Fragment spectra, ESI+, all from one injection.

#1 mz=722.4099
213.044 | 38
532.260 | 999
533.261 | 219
Tentatively Antioxidant TH-1790, Cc1cc(C(C)(C)C)c(O)c(C)c1Cn1c(=O)n(Cc2c(C)cc(C(C)(C)C)c(O)c2C)c(=O)n(Cc2c(C)cc(C(C)(C)C)c(O)c2C)c1=O (C42H57N3O6, [M+Na]+). This scan alone may not settle the call. RT = 29.4 min.
Assigned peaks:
- 532.260 C34H37NaO4+•
Possible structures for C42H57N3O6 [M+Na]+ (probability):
- Antioxidant TH-1790, Cc1cc(C(C)(C)C)c(O)c(C)c1Cn1c(=O)n(Cc2c(C)cc(C(C)(C)C)c(O)c2C)c(=O)n(Cc2c(C)cc(C(C)(C)C)c(O)c2C)c1=O (53%)
- CCc1cc(Cn2c(=O)n(Cc3cc(CC)c(O)c(C(C)(C)C)c3)c(=O)n(Cc3cc(CC)c(O)c(C(C)(C)C)c3)c2=O)cc(C(C)(C)C)c1O (3%)
- CC(C)c1cc(Cn2c(=O)n(Cc3cc(C(C)C)c(O)c(C(C)C)c3)c(=O)n(Cc3cc(C(C)C)c(O)c(C(C)C)c3)c2=O)cc(C(C)C)c1O (3%)
- not listed (41%)

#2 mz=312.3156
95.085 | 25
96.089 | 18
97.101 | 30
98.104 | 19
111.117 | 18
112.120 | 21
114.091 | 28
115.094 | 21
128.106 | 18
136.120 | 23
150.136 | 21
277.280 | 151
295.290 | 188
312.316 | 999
Neutral losses: NH3 to 295.290, H2O + NH3 to 277.280. Small ions: 111.117 C8H15+, 97.101 C7H13+, 95.085 C7H11+. RT = 29.6 min

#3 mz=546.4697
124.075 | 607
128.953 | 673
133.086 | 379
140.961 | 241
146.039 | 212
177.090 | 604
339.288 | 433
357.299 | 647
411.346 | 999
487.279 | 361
Small ions: 133.086 C6H13O3+, 124.075 C7H10NO+. Commonly read as 133.086 (polyethylene glycol unit), though other structures fit. RT = 27.2 min

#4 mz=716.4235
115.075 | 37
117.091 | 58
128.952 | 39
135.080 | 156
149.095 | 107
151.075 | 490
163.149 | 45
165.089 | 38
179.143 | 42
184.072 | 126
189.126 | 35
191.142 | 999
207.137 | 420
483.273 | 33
Ion formula probably C42H58N3O7+. RT = 28.0 min.
Assigned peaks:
- 117.091 C6H13O2+
- 135.080 C9H11O+
- 149.095 C10H13O+
- 151.075 C9H11O2+
- 163.149 C12H19+
- 179.143 C12H19O+
- 191.142 C13H19O+
- 207.137 C13H19O2+
Possible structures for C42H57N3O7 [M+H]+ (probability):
- Cc1cc(C(C)(C)C)c(O)c(C)c1Cn1c(=O)n(Cc2c(C)cc(C(C)(C)C)c(O)c2C)c(=O)n(Cc2c(C)c(O)c(C(C)(C)C)c(O)c2C)c1=O (in silico) (16%)
- not listed (84%)

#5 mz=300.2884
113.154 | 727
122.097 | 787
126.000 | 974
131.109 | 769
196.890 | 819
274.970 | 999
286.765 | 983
Ion formula C18H38NO2+; adduct and structure open. RT = 27.9 min

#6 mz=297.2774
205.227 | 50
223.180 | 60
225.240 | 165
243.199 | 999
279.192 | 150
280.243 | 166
Ion formula probably C19H37O2+. This scan alone may not settle the call. Much of the strong signal is not assigned to this ion. RT = 28.6 min

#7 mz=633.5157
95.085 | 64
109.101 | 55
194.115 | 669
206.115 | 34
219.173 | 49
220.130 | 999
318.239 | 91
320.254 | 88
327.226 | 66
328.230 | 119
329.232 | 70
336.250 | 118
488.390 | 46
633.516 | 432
Small ions: 109.101 C8H13+, 95.085 C7H11+. RT = 26.6 min

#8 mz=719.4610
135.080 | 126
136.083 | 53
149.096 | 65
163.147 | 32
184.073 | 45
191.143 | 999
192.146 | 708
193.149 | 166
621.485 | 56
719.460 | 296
Small ions: 149.096 C10H13O+, 135.080 C9H11O+. RT = 29.4 min

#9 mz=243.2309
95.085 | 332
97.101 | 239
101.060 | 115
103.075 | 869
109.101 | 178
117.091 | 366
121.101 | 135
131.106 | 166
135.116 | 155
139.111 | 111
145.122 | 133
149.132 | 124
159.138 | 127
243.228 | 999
Candidate ion formulas, none certain: C15H31O2+ (score 0.63, explains 87%). Top candidate: [M+H]+ of C15H30O2. If C15H31O2+: main product ions: 159.138 C9H19O2+, 145.122 C8H17O2+, 131.106 C7H15O2+, 121.101 C9H13+, 117.091 C6H13O2+, 109.101 C8H13+, 103.075 C5H11O2+, 101.060 C5H9O2+, 97.101 C7H13+, 95.085 C7H11+. RT = 28.3 min

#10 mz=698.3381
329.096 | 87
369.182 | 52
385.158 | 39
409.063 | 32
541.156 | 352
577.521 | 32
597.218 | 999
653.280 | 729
Candidate ion formulas, none certain: C38H49N3NaO8+ (score 0.11, explains 76%). Neutral losses: C2H7N to 653.280. RT = 27.7 min

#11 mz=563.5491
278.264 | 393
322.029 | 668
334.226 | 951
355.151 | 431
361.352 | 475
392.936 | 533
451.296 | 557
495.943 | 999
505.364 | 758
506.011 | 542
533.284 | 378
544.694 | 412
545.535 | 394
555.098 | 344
Ion formula probably C36H71N2O2+. This ion alone may not settle the call. RT = 28.9 min

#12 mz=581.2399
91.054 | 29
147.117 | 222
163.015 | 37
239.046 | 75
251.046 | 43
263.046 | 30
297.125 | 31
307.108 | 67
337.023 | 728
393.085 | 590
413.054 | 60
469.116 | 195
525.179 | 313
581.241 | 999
Neutral losses: C4H8 to 525.179. Small ions: 147.117 C11H15+. RT = 26.9 min

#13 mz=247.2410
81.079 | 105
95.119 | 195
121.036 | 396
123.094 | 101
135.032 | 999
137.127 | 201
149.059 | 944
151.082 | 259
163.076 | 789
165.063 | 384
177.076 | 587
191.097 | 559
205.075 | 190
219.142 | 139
Ion formula C18H31+; adduct and structure open. This scan alone may not settle the call. Much of the strong signal is not assigned to this ion. RT = 28.2 min

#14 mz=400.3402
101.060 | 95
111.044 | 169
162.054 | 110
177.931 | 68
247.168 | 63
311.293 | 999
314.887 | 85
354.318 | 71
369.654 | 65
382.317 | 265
Ion formula probably C23H46NO4+. RT = 28.0 min.
Assigned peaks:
- 101.060 C5H9O2+
- 111.044 C6H7O2+
- 311.293 C20H39O2+ loss of C3H7NO2

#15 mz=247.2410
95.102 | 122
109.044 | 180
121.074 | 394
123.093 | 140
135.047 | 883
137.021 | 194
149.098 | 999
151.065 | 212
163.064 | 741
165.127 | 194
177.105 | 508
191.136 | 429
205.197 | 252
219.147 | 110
Ion formula C18H31+; adduct and structure open. This scan alone may not settle the call. Much of the strong signal is not assigned to this ion. RT = 27.1 min

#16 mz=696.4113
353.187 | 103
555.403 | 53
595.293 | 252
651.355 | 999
Candidate ion formulas, none certain: C37H62NO9S+ (score 0.14, explains 80%). Neutral losses: C2H7N to 651.355. RT = 28.4 min

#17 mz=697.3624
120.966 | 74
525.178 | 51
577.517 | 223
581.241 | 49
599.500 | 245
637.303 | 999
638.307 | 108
Candidate ion formulas, none certain: C32H57O16+ (score 0.21, explains 49%). RT = 26.7 min

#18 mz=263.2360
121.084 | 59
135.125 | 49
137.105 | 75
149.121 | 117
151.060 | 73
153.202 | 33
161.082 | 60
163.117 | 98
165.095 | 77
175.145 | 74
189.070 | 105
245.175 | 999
Ion formula C18H31O+; adduct and structure open. This scan alone may not settle the call. Much of the strong signal is not assigned to this ion. RT = 27.0 min

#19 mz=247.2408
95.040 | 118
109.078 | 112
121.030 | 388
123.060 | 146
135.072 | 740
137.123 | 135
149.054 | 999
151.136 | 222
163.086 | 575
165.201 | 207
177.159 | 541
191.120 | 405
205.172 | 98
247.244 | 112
Ion formula C18H31+; adduct and structure open. This scan alone may not settle the call. Much of the strong signal is not assigned to this ion. RT = 29.4 min

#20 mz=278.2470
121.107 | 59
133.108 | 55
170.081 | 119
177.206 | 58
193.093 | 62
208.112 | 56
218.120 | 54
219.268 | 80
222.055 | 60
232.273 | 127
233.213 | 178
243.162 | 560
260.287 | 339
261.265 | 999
Ion formula C18H32NO+; adduct and structure open. This scan alone may not settle the call. Much of the strong signal is not assigned to this ion. RT = 27.9 min

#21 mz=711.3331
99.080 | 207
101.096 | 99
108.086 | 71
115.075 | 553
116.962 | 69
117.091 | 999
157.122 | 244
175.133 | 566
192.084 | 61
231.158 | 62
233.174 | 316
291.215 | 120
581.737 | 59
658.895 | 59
Candidate ion formulas, none certain: C39H51O12+ (score 0.55, explains 68%). Top candidate: [M+H]+ of C39H50O12. If C39H51O12+: fragments: 291.215 C15H31O5+, 233.174 C12H25O4+, 231.158 C12H23O4+, 175.133 C9H19O3+, 157.122 C9H17O2+, 117.091 C6H13O2+, 115.075 C6H11O2+, 101.096 C6H13O+, 99.080 C6H11O+. RT = 27.3 min

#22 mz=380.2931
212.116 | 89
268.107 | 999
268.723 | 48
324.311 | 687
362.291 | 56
Ion formula C26H38NO+; adduct and structure open. This scan alone may not settle the call. RT = 26.4 min

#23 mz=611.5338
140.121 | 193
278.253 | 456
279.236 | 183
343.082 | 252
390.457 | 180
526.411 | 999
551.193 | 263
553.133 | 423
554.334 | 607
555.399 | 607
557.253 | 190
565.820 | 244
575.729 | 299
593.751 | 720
Likely siloxane background ion. This scan alone may not settle the call. RT = 26.6 min

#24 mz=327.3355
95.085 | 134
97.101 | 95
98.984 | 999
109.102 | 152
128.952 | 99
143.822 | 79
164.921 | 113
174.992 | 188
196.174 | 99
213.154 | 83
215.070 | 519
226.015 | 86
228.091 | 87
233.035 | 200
Small ions: 97.101 C7H13+, 95.085 C7H11+. RT = 28.2 min

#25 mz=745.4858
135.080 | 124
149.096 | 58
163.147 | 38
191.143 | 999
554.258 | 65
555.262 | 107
Candidate ion formulas, none certain: C43H69O10+ (score 0.37, explains 78%). Small ions: 149.096 C10H13O+, 135.080 C9H11O+. RT = 29.4 min

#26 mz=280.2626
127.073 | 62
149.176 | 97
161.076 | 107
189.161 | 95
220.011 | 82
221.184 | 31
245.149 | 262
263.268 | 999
Ion formula C18H34NO+; adduct and structure open. This scan alone may not settle the call. Much of the strong signal is not assigned to this ion. RT = 27.1 min

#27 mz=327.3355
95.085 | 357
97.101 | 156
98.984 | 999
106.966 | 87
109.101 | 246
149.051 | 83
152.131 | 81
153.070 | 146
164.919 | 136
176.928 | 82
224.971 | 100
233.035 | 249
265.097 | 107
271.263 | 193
Small ions: 109.101 C8H13+, 97.101 C7H13+, 95.085 C7H11+. RT = 27.1 min

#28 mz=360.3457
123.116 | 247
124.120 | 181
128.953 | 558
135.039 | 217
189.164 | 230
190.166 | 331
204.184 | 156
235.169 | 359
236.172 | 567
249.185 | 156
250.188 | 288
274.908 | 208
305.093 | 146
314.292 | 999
Ion formula probably C21H46NO3+. This scan alone may not settle the call. RT = 28.3 min

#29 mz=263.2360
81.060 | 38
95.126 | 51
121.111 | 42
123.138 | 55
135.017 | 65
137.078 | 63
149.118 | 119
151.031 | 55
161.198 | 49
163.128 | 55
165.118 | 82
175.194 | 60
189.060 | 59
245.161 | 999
Ion formula C18H31O+; adduct and structure open. This scan alone may not settle the call. Much of the strong signal is not assigned to this ion. RT = 28.1 min

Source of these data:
Organism: Mus musculus
Mass spectrometer: LTQ Orbitrap Velos
Run details: time: 6 days; strain: C57BL/6J; material: brain cortex; extract: MPLEx chloroform/methanol, lipid phase; method: LC-MS/MS lipidomics, positive mode, C18 150 mm; treatment: wild-type West Nile virus
Study: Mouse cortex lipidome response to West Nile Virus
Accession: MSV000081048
